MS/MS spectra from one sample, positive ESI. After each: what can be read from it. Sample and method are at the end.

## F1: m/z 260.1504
260.1483 : 9 (C12H22NO5+ precursor), 226.1451 : 7, 214.1453 : 16 (C11H20NO3+ (loss of CH2O2)), 147.0454 : 6 (C9H7O2+),
146.0451 : 100 (C5H8NO4+), 145.0844 : 5, 132.0650 : 8 (C5H10NO3+), 128.0366 : 10,
120.0822 : 18, 118.0499 : 11 (C4H8NO3+), 116.0700 : 13 (C5H10NO2+), 100.0394 : 42 (C4H6NO2+),
90.0538 : 6, 86.0233 : 10 (C3H4NO2+)
Result: Ion C12H22NO5+, likely [M+H]+ of C12H21NO5; structure open. This scan alone may not settle the call. Estimated probability 0.72. Observed at 2.8 min.

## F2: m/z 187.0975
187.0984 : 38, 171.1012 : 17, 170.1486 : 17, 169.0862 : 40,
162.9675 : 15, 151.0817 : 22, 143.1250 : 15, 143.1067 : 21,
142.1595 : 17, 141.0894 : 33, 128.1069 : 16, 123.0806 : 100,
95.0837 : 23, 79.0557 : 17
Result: Precursor loses H2O to 169.0862, CO2 to 143.1067, CH2O2 + H2O to 123.0806. Small ions: 123.0806 C8H11O+. Observed at 2.8 min.

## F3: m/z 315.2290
315.2294 : 35 (C16H31N2O4+ precursor), 269.2199 : 9, 202.1285 : 10, 201.1244 : 100 (C9H17N2O3+),
171.1487 : 4 (C9H19N2O+), 157.1345 : 15 (C8H17N2O+), 149.0599 : 14 (C9H9O2+), 145.1352 : 4,
142.0882 : 6, 128.1077 : 8 (C7H14NO+), 126.0927 : 7 (C7H12NO+), 105.0338 : 4 (C7H5O+),
98.0962 : 49 (C6H12N+), 84.0808 : 25 (C5H10N+)
Result: Ion formula probably C16H31N2O4+. Estimated probability 0.77. Observed at 2.9 min.

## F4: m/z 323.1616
184.0840 : 7, 183.0844 : 8, 182.0823 : 84 (C9H12NO3+), 181.0509 : 23 (C9H9O4+),
165.0710 : 12, 164.0704 : 100 (C9H10NO2+), 138.0927 : 12 (C8H12NO+), 136.0757 : 72 (C8H10NO+),
134.0951 : 7, 124.0769 : 37 (C7H10NO+), 121.0652 : 90 (C8H9O+), 96.0801 : 9 (C6H10N+),
95.0500 : 9 (C6H7O+), 81.0570 : 10
Result: Ion formula probably C16H23N2O5+. Estimated probability 0.55. Observed at 2.9 min.

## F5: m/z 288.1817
288.1820 : 100 (C14H26NO5+ precursor), 242.1768 : 30 (C13H24NO3+ (loss of CH2O2)), 240.1970 : 39, 174.0774 : 98 (C7H12NO4+),
172.1336 : 47 (C9H18NO2+), 172.0631 : 18, 154.1222 : 33 (C9H16NO+), 137.0971 : 19 (C9H13O+),
128.0711 : 60 (C6H10NO2+), 116.0712 : 25 (C5H10NO2+), 95.0841 : 20, 86.0961 : 28 (C5H12N+),
84.0796 : 20, 82.0654 : 27 (C5H8N+)
Result: Ion C14H26NO5+, likely [M+H]+ of C14H25NO5; structure open. Estimated probability 0.75. Observed at 2.9 min.

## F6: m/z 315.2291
315.2289 : 38 (C16H31N2O4+ precursor), 270.2081 : 18 (C15H28NO3+ (loss of CH3NO)), 269.2204 : 7, 252.1964 : 11 (C15H26NO2+ (loss of CH5NO2)),
201.1247 : 100 (C9H17N2O3+), 157.1364 : 8, 151.0370 : 8, 150.0636 : 8,
149.0610 : 52 (C9H9O2+), 128.1077 : 19 (C7H14NO+), 128.0705 : 12 (C6H10NO2+), 105.0336 : 15 (C7H5O+),
98.0964 : 8 (C6H12N+), 84.0813 : 25 (C5H10N+)
Result: Ion formula probably C16H31N2O4+. Estimated probability 0.77. Observed at 2.9 min.

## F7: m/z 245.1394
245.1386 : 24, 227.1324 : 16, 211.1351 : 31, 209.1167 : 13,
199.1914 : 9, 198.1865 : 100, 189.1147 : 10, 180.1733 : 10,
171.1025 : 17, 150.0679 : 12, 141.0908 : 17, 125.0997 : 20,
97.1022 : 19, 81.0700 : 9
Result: Composition C12H21O5+; not identified further. This scan alone may not settle the call. Observed at 2.9 min.

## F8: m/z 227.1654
227.1662 : 30 (C13H23O3+ precursor), 209.1559 : 100, 191.1447 : 30, 167.1437 : 22 (C11H19O+ (loss of C2H4O2)),
151.1126 : 57 (C10H15O+ (loss of C3H8O2)), 149.1337 : 21 (C11H17+ (loss of C2H6O3)), 133.1004 : 21, 127.1121 : 84 (C8H15O+),
127.0756 : 17 (C7H11O2+), 125.0958 : 20 (C8H13O+), 123.0811 : 37 (C8H11O+), 109.1019 : 85 (C8H13+),
99.0805 : 16 (C6H11O+), 99.0440 : 27 (C5H7O2+)
Result: Composition C13H23O3+; not identified further. May be an in-source fragment. Estimated probability 1.00. Observed at 3.0 min.

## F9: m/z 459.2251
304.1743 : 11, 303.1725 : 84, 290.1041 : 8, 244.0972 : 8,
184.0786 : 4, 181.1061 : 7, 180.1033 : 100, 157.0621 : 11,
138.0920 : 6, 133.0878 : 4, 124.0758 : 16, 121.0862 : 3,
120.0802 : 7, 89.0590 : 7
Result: Ion formula probably C22H35O10+. This spectrum alone may not be enough to confirm it. Much of the strong signal is not assigned to this ion. Observed at 3.0 min.

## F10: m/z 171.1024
161.0349 : 5, 153.0935 : 14, 135.0796 : 12, 125.0963 : 86 (C8H13O+ (loss of CH2O2)),
111.0801 : 12 (C7H11O+ (loss of C2H4O2)), 109.1014 : 9 (C8H13+ (loss of CH2O3)), 107.0845 : 10, 98.1058 : 9,
97.1005 : 100 (C7H13+ (loss of C2H2O3)), 93.0685 : 8, 85.0192 : 5, 83.0866 : 34 (C6H11+ (loss of C3H4O3)),
81.0706 : 13 (C6H9+ (loss of C3H6O3)), 79.0543 : 8 (C6H7+ (loss of C3H8O3))
Result: Ion C9H15O3+, likely [M+H]+ of C9H14O3; structure open. This scan alone may not settle the call. Estimated probability 0.78. Observed at 3.0 min.

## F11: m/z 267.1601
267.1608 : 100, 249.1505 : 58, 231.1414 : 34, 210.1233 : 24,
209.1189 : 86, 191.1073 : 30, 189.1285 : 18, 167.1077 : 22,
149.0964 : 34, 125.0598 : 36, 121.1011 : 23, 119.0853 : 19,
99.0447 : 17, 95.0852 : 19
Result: Ion C15H23O4+, likely [M+H]+ of C15H22O4; structure open. Observed at 3.0 min.

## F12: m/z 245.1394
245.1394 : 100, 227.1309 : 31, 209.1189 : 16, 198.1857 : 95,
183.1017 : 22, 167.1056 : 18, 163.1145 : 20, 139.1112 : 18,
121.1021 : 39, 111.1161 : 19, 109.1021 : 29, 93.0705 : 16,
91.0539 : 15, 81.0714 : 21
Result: Precursor loses 2 H2O to 209.1189. Small ions: 121.1021 C9H13+, 109.1021 C8H13+, 93.0705 C7H9+. Observed at 3.0 min.

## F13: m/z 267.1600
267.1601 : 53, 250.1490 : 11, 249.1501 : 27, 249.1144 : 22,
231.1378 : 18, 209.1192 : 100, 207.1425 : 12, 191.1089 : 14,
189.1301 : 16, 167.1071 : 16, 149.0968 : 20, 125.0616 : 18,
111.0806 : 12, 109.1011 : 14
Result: Composition C15H23O4+; not identified further. This scan alone may not settle the call. Observed at 3.0 min.

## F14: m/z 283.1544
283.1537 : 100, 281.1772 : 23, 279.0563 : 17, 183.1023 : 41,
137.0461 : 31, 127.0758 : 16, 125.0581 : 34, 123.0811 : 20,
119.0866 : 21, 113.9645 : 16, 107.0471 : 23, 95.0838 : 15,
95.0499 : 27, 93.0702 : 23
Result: Ion formula probably C15H23O5+. This scan alone may not settle the call. Observed at 3.0 min.

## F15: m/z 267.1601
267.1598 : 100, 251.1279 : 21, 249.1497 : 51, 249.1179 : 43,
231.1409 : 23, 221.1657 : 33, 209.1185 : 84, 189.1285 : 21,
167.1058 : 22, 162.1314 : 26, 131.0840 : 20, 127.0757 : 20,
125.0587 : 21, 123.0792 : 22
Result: Ion C15H23O4+, likely [M+H]+ of C15H22O4; structure open. Observed at 3.0 min.

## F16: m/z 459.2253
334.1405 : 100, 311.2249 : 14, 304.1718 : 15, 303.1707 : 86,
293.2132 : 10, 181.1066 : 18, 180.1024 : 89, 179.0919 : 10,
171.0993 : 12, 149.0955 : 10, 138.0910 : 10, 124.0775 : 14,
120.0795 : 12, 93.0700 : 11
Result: Small ions: 93.0700 C7H9+. Observed at 3.1 min.

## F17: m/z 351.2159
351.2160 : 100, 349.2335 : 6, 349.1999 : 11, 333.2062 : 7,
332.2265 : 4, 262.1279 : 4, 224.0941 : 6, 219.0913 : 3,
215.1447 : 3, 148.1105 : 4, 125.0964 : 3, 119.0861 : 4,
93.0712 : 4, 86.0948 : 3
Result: Small ions: 125.0964 C8H13O+, 119.0861 C9H11+. Observed at 3.1 min.

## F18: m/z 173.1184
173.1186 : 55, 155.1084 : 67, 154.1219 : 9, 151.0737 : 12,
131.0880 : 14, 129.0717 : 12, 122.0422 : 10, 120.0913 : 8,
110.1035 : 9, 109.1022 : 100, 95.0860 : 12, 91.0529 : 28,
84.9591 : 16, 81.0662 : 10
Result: Ion formula probably C9H17O3+. Observed at 3.1 min.

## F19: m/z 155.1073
155.1096 : 10, 139.0738 : 6, 131.9727 : 11, 113.9602 : 5,
111.0795 : 7, 109.1020 : 100 (C8H13+ (loss of CH2O2)), 107.0844 : 7, 95.0829 : 15,
94.0756 : 5, 93.0731 : 7, 85.0638 : 17, 83.0857 : 18 (C6H11+ (loss of C3H4O2)),
82.0728 : 12, 81.0694 : 27 (C6H9+ (loss of C3H6O2))
Result: Ion C9H15O2+, likely [M+H]+ of C9H14O2; structure open. This scan alone may not settle the call. Estimated probability 0.86. Observed at 3.2 min.
Possible structures for C9H14O2 [M+H]+ (probability): 13% 5-pent-1-enyloxolan-2-one, CCCC=CC1CCC(=O)O1 | 4% 5-(3-methylbut-1-enyl)oxolan-2-one, CC(C)C=CC1CCC(=O)O1 | 83% something else

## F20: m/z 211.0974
202.0808 : 2, 199.0941 : 2, 164.1073 : 5, 151.0652 : 4,
150.0640 : 14, 149.0608 : 100 (C9H9O2+ (loss of C2H6O2)), 133.1008 : 4, 123.0867 : 2,
106.0379 : 9, 105.0333 : 65 (C7H5O+), 100.0464 : 3, 95.0441 : 2,
77.0394 : 5 (C6H5+)
Result: Ion C11H15O4+, likely [M+H]+ of C11H14O4; structure open. This scan alone may not settle the call. Estimated probability 0.90. Observed at 3.2 min.
Possible structures for C11H14O4 [M+H]+ (probability): 35% 2-(2-Hydroxyethoxy)ethyl benzoate, O=C(OCCOCCO)c1ccccc1 | 18% 2-(methoxymethoxy)ethyl benzoate, COCOCCOC(=O)c1ccccc1 | 47% something else

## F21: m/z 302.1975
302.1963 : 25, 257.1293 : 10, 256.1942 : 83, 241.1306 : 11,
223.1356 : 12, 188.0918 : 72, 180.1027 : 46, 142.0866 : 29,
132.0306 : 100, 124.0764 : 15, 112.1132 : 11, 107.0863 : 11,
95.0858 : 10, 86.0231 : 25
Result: Composition C15H28NO5+; not identified further. This scan alone may not settle the call. Observed at 3.2 min.

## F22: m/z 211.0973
195.0939 : 3, 192.1542 : 3, 188.1557 : 2, 164.1069 : 3,
150.0624 : 14, 149.0601 : 100 (C9H9O2+ (*CCOC(=O)c1ccccc1)), 110.1049 : 3, 106.0374 : 4,
105.0345 : 56 (C7H5O+ benzoyl), 101.0859 : 3, 96.0510 : 2, 95.0483 : 4,
81.0698 : 2, 77.0359 : 3
Result: Likely 2-(2-Hydroxyethoxy)ethyl benzoate, O=C(OCCOCCO)c1ccccc1 (C11H14O4, [M+H]+). Class: Benzene and substituted derivatives. This scan alone may not settle the call. Estimated probability 0.77. Observed at 3.2 min.
Possible structures for C11H14O4 [M+H]+ (probability): 77% 2-(2-Hydroxyethoxy)ethyl benzoate, O=C(OCCOCCO)c1ccccc1 | 23% something else

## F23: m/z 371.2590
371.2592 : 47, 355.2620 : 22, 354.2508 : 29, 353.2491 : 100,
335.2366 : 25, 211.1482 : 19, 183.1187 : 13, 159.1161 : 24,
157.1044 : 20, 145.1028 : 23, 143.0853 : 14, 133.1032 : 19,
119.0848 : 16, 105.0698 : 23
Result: Composition C24H35O3+; not identified further. Observed at 3.2 min.

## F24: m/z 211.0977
192.1403 : 3, 153.0284 : 3, 151.0689 : 8, 150.0630 : 15,
149.0609 : 100 (C9H9O2+ (loss of C2H6O2)), 132.0415 : 3, 125.9889 : 3, 106.0371 : 6,
105.0711 : 3, 105.0332 : 79 (C7H5O+), 99.0441 : 3, 95.0499 : 6 (C6H7O+),
93.0690 : 7, 77.0406 : 5
Result: [M+H]+ of C11H14O4; best candidate, uncertain: 2-(2-Hydroxyethoxy)ethyl benzoate, O=C(OCCOCCO)c1ccccc1. Class: Benzene and substituted derivatives. This scan alone may not settle the call. Estimated probability 0.59. Observed at 3.2 min.
Possible structures for C11H14O4 [M+H]+ (probability): 59% 2-(2-Hydroxyethoxy)ethyl benzoate, O=C(OCCOCCO)c1ccccc1 | 41% something else

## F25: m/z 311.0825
311.0826 : 100 (C12H15N4O4S+ precursor), 309.2232 : 10, 309.1692 : 51, 295.1356 : 9,
245.0470 : 8 (C8H11N3O4S+•), 173.0595 : 7, 156.0774 : 65 (C6H10N3O2+ (*Nc1cc(OC)nc(OC)n1)), 156.0120 : 33 (C6H6NO2S+ (*S(=O)(=O)c1ccc(N)cc1)),
147.0835 : 8, 141.0529 : 8 (C5H7N3O2+•), 121.1010 : 7 (C9H13+), 109.1010 : 8 (C8H13+),
108.0440 : 27 (C6H6NO+), 92.0498 : 21 (C6H6N+ (*c1ccc(N)cc1))
Result: Likely Sulfadimethoxine, COc1cc(NS(=O)(=O)c2ccc(N)cc2)nc(OC)n1 (C12H14N4O4S, [M+H]+). Class: Benzene and substituted derivatives. Estimated probability 0.78. Observed at 3.2 min.
Possible structures for C12H14N4O4S [M+H]+ (probability): 78% Sulfadimethoxine, COc1cc(NS(=O)(=O)c2ccc(N)cc2)nc(OC)n1 | 12% Sulfadoxine, COc1ncnc(NS(=O)(=O)c2ccc(N)cc2)c1OC | 7% sulphamoprine, COc1cc(OC)nc(NS(=O)(=O)c2ccc(N)cc2)n1 | 3% something else

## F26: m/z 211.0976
194.1213 : 2, 188.0901 : 2, 171.0354 : 3, 167.1434 : 3,
150.0634 : 12, 149.0605 : 100 (C9H9O2+ (loss of C2H6O2)), 110.0979 : 2, 106.0374 : 10,
105.0336 : 60 (C7H5O+), 99.0817 : 3, 95.0494 : 4 (C6H7O+), 77.0055 : 2
Result: [M+H]+ of C11H14O4; best candidate, uncertain: 2-(2-Hydroxyethoxy)ethyl benzoate, O=C(OCCOCCO)c1ccccc1. This scan alone may not settle the call. Estimated probability 0.60. Observed at 3.2 min.
Possible structures for C11H14O4 [M+H]+ (probability): 60% 2-(2-Hydroxyethoxy)ethyl benzoate, O=C(OCCOCCO)c1ccccc1 | 40% something else

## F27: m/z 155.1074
155.1072 : 100 (C9H15O2+ precursor), 137.0947 : 28, 131.9774 : 22, 127.1111 : 11,
123.0380 : 10, 119.0876 : 20, 113.0579 : 12, 111.0822 : 14,
109.1017 : 24 (C8H13+ (loss of CH2O2)), 99.0801 : 17 (C6H11O+ (loss of C3H4O)), 95.0851 : 92 (C7H11+ (loss of C2H4O2)), 93.0740 : 13,
85.0320 : 12, 81.0692 : 16 (C6H9+ (loss of C3H6O2))
Result: Ion C9H15O2+, likely [M+H]+ of C9H14O2; structure open. This scan alone may not settle the call. Estimated probability 0.86. Observed at 3.2 min.
Possible structures for C9H14O2 [M+H]+ (probability): 13% 5-pent-1-enyloxolan-2-one, CCCC=CC1CCC(=O)O1 | 4% 5-(3-methylbut-1-enyl)oxolan-2-one, CC(C)C=CC1CCC(=O)O1 | 83% something else

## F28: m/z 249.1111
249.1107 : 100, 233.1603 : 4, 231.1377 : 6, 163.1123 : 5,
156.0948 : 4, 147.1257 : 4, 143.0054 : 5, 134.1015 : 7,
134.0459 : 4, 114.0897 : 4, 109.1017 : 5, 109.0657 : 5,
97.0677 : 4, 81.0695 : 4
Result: Ion formula probably C12H18NaO4+. This scan alone may not settle the call. Observed at 3.3 min.

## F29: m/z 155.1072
155.1074 : 66 (C9H15O2+ precursor), 131.9832 : 10, 131.9557 : 12, 127.0064 : 10,
119.0831 : 13, 113.0425 : 16, 111.0865 : 12, 109.0988 : 28,
100.9910 : 14, 98.9924 : 13, 98.9768 : 11, 97.0655 : 34 (C6H9O+ (loss of C3H6O)),
95.0857 : 100 (C7H11+ (loss of C2H4O2)), 93.0702 : 19 (C7H9+ (loss of C2H6O2))
Result: Ion C9H15O2+, likely [M+H]+ of C9H14O2; structure open. Estimated probability 0.82. Observed at 3.3 min.
Possible structures for C9H14O2 [M+H]+ (probability): 22% Octahydrocoumarin, trans-(-)-, O=C1CCC2CCCCC2O1 | 9% Godecke, O=C1CC2(CCCCC2)CO1 | 69% something else

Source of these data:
Organism or sample type: Homo sapiens
Mass spectrometer: maXis
Recent antibiotic use: <1 week
Material: stool
Extract: ethanol extraction
Clinical group: rotavirus vaccine responder
Project: CMI - UVA Fecal Metabolomics 10.11.2018
